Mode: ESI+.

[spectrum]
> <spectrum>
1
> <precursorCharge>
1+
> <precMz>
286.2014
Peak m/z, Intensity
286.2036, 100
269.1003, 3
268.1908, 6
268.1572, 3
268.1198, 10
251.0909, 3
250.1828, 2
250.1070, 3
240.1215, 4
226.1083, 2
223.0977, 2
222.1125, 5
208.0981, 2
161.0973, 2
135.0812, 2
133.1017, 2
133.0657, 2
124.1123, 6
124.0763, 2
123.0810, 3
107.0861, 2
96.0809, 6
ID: Precursor loses H2O to 268.1908. Fragments with one fitting formula: 124.1123 C8H14N+, 124.0763 C7H10NO+, 123.0810 C8H11O+, 107.0861 C8H11+, 96.0809 C6H10N+. Eluted at 187 s.

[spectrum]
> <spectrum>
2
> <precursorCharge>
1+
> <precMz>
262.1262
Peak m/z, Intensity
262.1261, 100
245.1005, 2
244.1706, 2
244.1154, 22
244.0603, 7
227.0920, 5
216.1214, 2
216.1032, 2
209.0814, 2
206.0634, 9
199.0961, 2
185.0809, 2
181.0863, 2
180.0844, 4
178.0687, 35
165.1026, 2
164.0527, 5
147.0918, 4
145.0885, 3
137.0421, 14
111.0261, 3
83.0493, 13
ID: Ion formula probably C14H17N2O3+. What was isolated is the M+1 isotope of that ion. Eluted at 188 s.

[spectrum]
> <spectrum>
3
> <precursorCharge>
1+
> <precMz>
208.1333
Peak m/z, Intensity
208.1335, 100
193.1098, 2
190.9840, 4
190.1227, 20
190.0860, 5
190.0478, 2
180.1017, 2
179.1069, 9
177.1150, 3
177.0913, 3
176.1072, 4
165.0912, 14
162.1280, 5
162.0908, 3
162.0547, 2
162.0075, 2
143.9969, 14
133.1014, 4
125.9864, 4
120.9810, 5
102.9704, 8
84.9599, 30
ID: Ion formula C12H18NO2+; adduct and structure open. Eluted at 188 s.

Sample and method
Source given for the study: environmental samples
Mass spectrometer: Q Exactive
Preparation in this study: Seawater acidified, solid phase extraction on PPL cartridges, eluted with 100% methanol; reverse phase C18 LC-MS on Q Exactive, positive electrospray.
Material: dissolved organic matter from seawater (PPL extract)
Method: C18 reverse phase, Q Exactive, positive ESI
Extract: solid phase extraction (PPL), methanol
Dataset: Lab ETNP 2017 and 2018
Accession: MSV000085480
